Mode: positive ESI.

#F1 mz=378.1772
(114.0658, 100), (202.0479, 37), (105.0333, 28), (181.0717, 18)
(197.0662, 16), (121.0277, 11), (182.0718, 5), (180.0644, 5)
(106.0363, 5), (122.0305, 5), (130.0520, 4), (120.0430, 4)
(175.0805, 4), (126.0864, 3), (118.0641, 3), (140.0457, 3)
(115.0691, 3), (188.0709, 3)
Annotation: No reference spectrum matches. Candidate ion formulas, none certain: C17H24N5O5+ 0.25. Fragments with one fitting formula: 114.0658 C4H8N3O+. RT = 46 s

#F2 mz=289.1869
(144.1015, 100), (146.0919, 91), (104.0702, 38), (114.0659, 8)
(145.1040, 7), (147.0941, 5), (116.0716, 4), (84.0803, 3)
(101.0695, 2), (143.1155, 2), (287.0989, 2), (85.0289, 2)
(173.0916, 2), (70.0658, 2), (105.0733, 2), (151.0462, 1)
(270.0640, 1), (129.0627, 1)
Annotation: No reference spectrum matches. Candidate ion formulas, none certain: C12H25N4O4+ 0.60. Top candidate: [M+H]+ of C12H24N4O4. If C12H25N4O4+: fragments: 146.0919 C5H12N3O2+, 144.1015 C7H14NO2+, 114.0659 C4H8N3O+, 104.0702 C4H10NO2+. RT = 21 s

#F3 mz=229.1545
(142.0858, 100) <C7H12NO2+ (loss of C4H9NO)>, (229.1544, 85) <C11H21N2O3+ precursor>, (70.0653, 18) <C4H8N+ (loss of C7H13NO3)>, (114.0596, 10)
(143.0891, 8), (96.0805, 6) <C6H10N+ (loss of C5H11NO3)>, (124.0752, 5) <C7H10NO+ (loss of C4H11NO2)>, (114.0912, 4) <C6H12NO+ (loss of C5H9NO2)>
(170.0812, 3), (116.0699, 3), (126.0914, 2), (98.0588, 2)
(169.0354, 2), (118.0861, 1), (100.0754, 1)
Annotation: Tentatively Tmap, CC(C(=O)N1CCCC1C(=O)[O-])[N+](C)(C)C (C11H21N2O3, [M]+). Class: Carboxylic acids and derivatives. Confidence 0.68. RT = 21 s.
Possible structures for C11H20N2O3 [M]+ (probability): Tmap, CC(C(=O)N1CCCC1C(=O)[O-])[N+](C)(C)C, p=68%; something else, p=32%

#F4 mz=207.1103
(118.0645, 100) <C8H8N+ (loss of CH8NNaO2)>, (146.0601, 92), (143.0726, 53), (144.0789, 44) <C8H11NNa+ (loss of CH5NO2)>
(132.0803, 29) <C9H10N+ (loss of H6NNaO2)>, (115.0544, 25) <C9H7+ (loss of H9N2NaO2)>, (142.0647, 23), (188.0709, 19)
(117.0576, 17) <C8H7N+•>, (130.0649, 17) <C9H8N+ (loss of H8NNaO2)>, (170.0593, 16), (119.0689, 16)
(91.0539, 16) <C7H7+ (loss of C2H9N2NaO2)>, (147.0623, 13), (159.0896, 12) <C8H12N2Na+ (loss of CH4O2)>, (135.0428, 12)
(145.0840, 8), (132.0446, 7)
Annotation: [M+Na]+ of C9H16N2O2, probably N-[3-(2-oxopyrrolidin-1-yl)propyl]acetamide, CC(=O)NCCCN1CCCC1=O. This ion alone may not settle the call. Confidence 0.73. RT = 47 s

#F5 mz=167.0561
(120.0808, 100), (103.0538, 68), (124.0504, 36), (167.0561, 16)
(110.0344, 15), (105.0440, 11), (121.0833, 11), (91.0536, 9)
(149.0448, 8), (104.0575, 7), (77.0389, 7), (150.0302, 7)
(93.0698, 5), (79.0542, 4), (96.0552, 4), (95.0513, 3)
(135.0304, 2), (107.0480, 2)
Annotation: Ion formula C6H7N4O2+; adduct and structure open. Much of the strong signal is not assigned to this ion. RT = 27 s

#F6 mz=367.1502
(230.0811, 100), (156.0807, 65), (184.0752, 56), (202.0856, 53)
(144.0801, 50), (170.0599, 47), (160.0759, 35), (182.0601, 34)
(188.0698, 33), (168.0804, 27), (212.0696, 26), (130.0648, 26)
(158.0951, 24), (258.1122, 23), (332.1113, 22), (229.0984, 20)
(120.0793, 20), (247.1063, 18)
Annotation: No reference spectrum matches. Candidate ion formulas, none certain: C17H23N2O7+ 0.87. Top candidate: [M+H]+ of C17H22N2O7. If C17H23N2O7+: main product ions: 332.1113 C17H18NO6+, 258.1122 C15H16NO3+, 247.1063 C13H15N2O3+, 230.0811 C13H12NO3+, 202.0856 C12H12NO2+, 188.0698 C11H10NO2+, 184.0752 C12H10NO+, 182.0601 C12H8NO+, 170.0599 C11H8NO+, 168.0804 C12H10N+, 160.0759 C10H10NO+, 156.0807 C11H10N+, 144.0801 C10H10N+, 130.0648 C9H8N+. Precursor loses H2O + NH3 to 332.1113. RT = 31 s

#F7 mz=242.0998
(105.0335, 100) <C7H5O+ (loss of C2H12NNaO4)>, (130.0492, 18) <C5H8NO3+ (loss of C4H9NaO2)>, (84.0448, 12) <C4H6NO+ (loss of C5H11NaO4)>, (106.0358, 11)
(181.0708, 11), (240.1013, 8), (77.0384, 5) <C6H5+ (loss of C3H12NNaO5)>, (95.0474, 4)
(167.0366, 3), (85.0284, 3), (242.0996, 3) <C9H17NNaO5+ precursor>, (197.1658, 2)
(182.0775, 2), (138.0651, 2), (134.0630, 2), (131.0520, 2)
(138.0878, 2), (180.0673, 1)
Annotation: [M+Na]+ of C9H17NO5, probably pantothenic acid, CC(C)(CO)C(O)C(=O)NCCC(=O)O. Class: Organooxygen compounds. This ion alone may not settle the call. Confidence 0.88. RT = 35 s

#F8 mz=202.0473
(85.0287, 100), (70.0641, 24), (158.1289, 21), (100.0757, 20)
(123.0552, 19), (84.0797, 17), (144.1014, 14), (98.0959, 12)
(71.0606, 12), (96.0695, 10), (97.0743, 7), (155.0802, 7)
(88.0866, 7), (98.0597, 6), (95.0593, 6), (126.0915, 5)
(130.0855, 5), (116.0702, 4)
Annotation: Ion formula C9H9NNaO3+; adduct and structure open. This ion alone may not settle the call. Much of the strong signal is not assigned to this ion. RT = 18 s

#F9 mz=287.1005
(112.0501, 100), (125.0226, 60) <C6H5O3+ (loss of C7H11N2NaO)>, (85.0284, 56) <C4H5O2+>, (109.0277, 31) <C6H5O2+ (loss of C7H11N2NaO2)>
(154.0610, 25), (144.1024, 24) <C7H14NO2+ (loss of C6H2NNaO2)>, (209.0457, 24), (127.0381, 19) <C6H7O3+ (loss of C7H9N2NaO)>
(114.0661, 14), (101.0611, 12), (100.0764, 11) <C5H10NO+ (loss of C8H6NNaO3)>, (287.1008, 10) <C13H16N2NaO4+ precursor>
(180.1035, 10), (151.0498, 10) <C7H7N2O2+ (loss of C6H9NaO2)>, (153.0380, 9), (130.0515, 9)
(242.0789, 8) <C12H13NNaO3+ (loss of CH3NO)>, (113.0538, 8)
Annotation: [M+Na]+ of C13H16N2O4, probably Phenylacetylglutamine, NC(=O)CCC(NC(=O)Cc1ccccc1)C(=O)O. A better scan would help confirm this. Confidence 0.84. RT = 28 s.
Possible structures for C13H16N2O4 [M+Na]+ (probability): Phenylacetylglutamine, NC(=O)CCC(NC(=O)Cc1ccccc1)C(=O)O, p=84%; something else, p=16%

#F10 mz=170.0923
(96.0676, 100), (95.0597, 72) <C5H7N2+ (loss of C2H5NO2)>, (123.0542, 66) <C6H7N2O+ (loss of CH5NO)>, (141.0397, 39)
(152.0091, 35), (96.0198, 35) <C3H2N3O+ (loss of C4H10O)>, (97.0748, 34) <C5H9N2+ (loss of C2H3NO2)>, (100.0754, 32) <C5H10NO+ (loss of C2H2N2O)>
(125.0700, 31) <C6H9N2O+ (loss of CH3NO)>, (124.0868, 30) <C6H10N3+ (loss of CH2O2)>, (126.0295, 24) <C4H4N3O2+ (loss of C3H8)>, (109.0739, 12)
(83.0611, 11) <C4H7N2+ (loss of C3H5NO2)>, (81.0437, 11) <C4H5N2+ (loss of C3H7NO2)>, (170.0904, 11) <C7H12N3O2+ precursor>, (98.0356, 10) <C3H4N3O+ (loss of C4H8O)>
(151.0243, 9), (124.0140, 8)
Annotation: C7H12N3O2+; most likely C7H11N3O2 as [M+H]+. No structure assigned. A better scan would help confirm this. Confidence 0.90. RT = 20 s.
Possible structures for C7H11N3O2 [M+H]+ (probability): 3-methylhistidine, Cn1cncc1CC(N)C(=O)O, p=21%; 1-Methyl-L-histidine, Cn1cnc(CC(N)C(=O)O)c1, p=5%; something else, p=74%

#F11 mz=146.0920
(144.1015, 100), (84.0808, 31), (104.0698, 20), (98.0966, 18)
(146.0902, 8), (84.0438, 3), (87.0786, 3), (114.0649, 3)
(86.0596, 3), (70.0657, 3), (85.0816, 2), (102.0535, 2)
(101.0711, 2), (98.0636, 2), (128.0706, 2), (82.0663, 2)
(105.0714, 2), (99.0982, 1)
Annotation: Best ion formula, uncertain: C5H12N3O2+. A better scan would help confirm this. Much of the strong signal is not assigned to this ion. RT = 20 s

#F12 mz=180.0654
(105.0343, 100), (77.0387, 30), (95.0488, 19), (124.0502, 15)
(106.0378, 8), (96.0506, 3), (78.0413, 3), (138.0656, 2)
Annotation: Best ion formula, uncertain: C9H10NO3+. The call may need more than this one scan. RT = 46 s

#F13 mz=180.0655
(105.0342, 100) <C7H5O+ (loss of C2H5NO2)>, (77.0388, 32) <C6H5+ (loss of C3H5NO3)>, (95.0485, 20) <C6H7O+ (loss of C3H3NO2)>, (124.0501, 8)
(106.0374, 7), (138.0665, 3), (167.0434, 3), (96.0473, 2)
(78.0426, 2), (148.0392, 1), (122.0576, 1), (137.0806, 1)
(136.0745, 1), (165.0409, 1)
Annotation: Ion formula C9H10NO3+; adduct and structure open. A better scan would help confirm this. Confidence 0.98. RT = 26 s

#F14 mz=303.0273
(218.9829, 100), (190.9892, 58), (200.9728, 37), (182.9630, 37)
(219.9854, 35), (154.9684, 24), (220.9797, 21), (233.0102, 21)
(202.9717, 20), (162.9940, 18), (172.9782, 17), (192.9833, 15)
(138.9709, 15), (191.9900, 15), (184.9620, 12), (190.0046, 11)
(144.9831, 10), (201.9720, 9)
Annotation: Likely inorganic or metal-containing ion. Confidence 0.80. RT = 12 s

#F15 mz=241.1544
(241.1543, 100) <C12H21N2O3+ precursor>, (105.0335, 19) <C7H5O+ (loss of C5H16N2O2)>, (196.0963, 11) <C10H14NO3+ (loss of C2H7N)>, (84.0807, 6) <C5H10N+ (loss of C7H11NO3)>
(128.1068, 4) <C7H14NO+ (loss of C5H7NO2)>, (144.1017, 3) <C7H14NO2+ (loss of C5H7NO)>, (168.1020, 2) <C9H14NO2+ (loss of C3H7NO)>, (197.0985, 2)
(136.0771, 2), (106.0381, 2), (77.0382, 1) <C6H5+ (loss of C6H16N2O3)>, (213.1606, 1)
(95.0499, 1) <C6H7O+ (loss of C6H14N2O2)>, (183.0493, 1), (180.0657, 1), (114.0556, 1) <C5H8NO2+ (loss of C7H13NO)>
(155.0559, 1), (98.0954, 1) <C6H12N+ (loss of C6H9NO3)>
Annotation: Best ion formula, uncertain: C12H21N2O3+. Class: Benzene and substituted derivatives. Confidence 0.77. RT = 22 s

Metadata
Sample origin: Homo sapiens
Acquired on: maXis
Treatment: storage in freezer for 3 months
Material: urine
Title: Urine Storage Study 5.16.22
MassIVE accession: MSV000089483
